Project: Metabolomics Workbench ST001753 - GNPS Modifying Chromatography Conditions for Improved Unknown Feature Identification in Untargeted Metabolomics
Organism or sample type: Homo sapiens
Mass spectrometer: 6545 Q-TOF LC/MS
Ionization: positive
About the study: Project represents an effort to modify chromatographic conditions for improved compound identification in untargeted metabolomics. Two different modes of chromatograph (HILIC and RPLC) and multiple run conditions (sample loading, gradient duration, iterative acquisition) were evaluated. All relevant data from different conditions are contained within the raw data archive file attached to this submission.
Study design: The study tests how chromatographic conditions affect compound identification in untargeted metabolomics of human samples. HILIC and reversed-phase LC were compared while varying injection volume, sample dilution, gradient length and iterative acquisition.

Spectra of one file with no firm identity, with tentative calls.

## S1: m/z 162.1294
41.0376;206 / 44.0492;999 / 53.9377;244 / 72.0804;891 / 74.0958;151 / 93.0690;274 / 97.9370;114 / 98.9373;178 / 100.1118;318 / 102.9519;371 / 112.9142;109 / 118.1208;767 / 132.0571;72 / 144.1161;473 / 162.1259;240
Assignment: Low-mass fragments fit 100.1118 C6H14N+, 74.0958 C4H12N+, 72.0804 C4H10N+, 44.0492 C2H6N+.

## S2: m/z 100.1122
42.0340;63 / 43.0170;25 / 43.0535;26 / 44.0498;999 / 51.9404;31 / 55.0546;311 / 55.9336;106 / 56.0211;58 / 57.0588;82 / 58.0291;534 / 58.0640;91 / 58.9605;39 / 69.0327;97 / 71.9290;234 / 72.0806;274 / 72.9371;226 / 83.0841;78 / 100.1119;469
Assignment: Best ion formula, uncertain: C6H14N+. This spectrum alone may not be enough to confirm it.
Peak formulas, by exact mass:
42.0340 C2H4N+ (C4H10 lost)
44.0498 C2H6N+ (C4H8 lost)
55.0546 C4H7+ (C2H7N lost)
58.0640 C3H8N+ (C3H6 lost)
72.0806 C4H10N+ (C2H4 lost)
100.1119 C6H14N+ (precursor)
Possible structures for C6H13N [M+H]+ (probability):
CC1CCCCN1 (0.09)
Cyclohexylamine, NC1CCCCC1 (0.05)
not listed (0.86)

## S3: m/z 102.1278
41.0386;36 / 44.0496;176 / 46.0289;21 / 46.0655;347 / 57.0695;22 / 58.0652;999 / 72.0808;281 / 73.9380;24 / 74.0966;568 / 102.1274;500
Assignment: [M+H]+ of C6H15N, probably Triethylamine, CCN(CC)CC. Likely class: Organonitrogen compounds.
Peak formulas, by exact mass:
44.0496 C2H6N+ (C4H10 lost)
46.0655 C2H8N+ (C4H8 lost)
58.0652 C3H8N+ (C3H8 lost)
72.0808 C4H10N+ (C2H6 lost)
74.0966 C4H12N+ (C2H4 lost)
102.1274 C6H16N+ (precursor)
Possible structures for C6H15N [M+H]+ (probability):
Triethylamine, CCN(CC)CC (0.80)
not listed (0.20)

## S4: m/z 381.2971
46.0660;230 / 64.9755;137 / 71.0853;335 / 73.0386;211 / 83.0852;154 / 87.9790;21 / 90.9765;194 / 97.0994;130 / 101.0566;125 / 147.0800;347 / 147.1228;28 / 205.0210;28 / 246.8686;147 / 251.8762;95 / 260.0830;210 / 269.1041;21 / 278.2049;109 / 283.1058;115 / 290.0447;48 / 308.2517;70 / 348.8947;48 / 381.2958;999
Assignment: Low-mass fragments fit 83.0852 C6H11+, 71.0853 C5H11+.

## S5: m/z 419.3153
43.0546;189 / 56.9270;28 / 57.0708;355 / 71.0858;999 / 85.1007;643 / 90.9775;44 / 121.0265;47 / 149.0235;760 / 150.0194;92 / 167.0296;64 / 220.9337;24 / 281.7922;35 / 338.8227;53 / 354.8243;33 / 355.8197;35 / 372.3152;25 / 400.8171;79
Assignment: Best ion formula, uncertain: C26H43O4+. This spectrum alone may not be enough to confirm it.
Peak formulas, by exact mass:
43.0546 C3H7+
71.0858 C5H11+
85.1007 C6H13+
149.0235 C8H5O3+

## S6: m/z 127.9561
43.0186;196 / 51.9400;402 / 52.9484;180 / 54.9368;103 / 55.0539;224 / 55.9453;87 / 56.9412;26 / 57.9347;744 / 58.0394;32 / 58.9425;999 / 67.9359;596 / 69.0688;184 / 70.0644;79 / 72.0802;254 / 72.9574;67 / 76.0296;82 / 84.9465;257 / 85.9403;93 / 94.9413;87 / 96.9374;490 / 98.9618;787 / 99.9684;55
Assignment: Reads as inorganic or metal-containing ion.

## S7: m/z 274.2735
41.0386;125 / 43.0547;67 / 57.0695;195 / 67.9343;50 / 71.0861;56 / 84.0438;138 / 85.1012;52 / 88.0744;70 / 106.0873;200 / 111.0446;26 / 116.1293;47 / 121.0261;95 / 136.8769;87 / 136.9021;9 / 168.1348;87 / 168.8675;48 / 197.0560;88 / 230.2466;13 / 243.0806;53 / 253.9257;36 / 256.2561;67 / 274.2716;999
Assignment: Low-mass fragments fit 85.1012 C6H13+, 57.0695 C4H9+, 43.0547 C3H7+, 41.0386 C3H5+.

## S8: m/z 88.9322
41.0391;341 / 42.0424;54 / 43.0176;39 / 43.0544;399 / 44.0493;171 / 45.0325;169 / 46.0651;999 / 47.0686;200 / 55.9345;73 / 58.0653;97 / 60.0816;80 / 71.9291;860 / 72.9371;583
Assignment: Probably not a sample metabolite as such: iron adduct ion, FeHO2+.
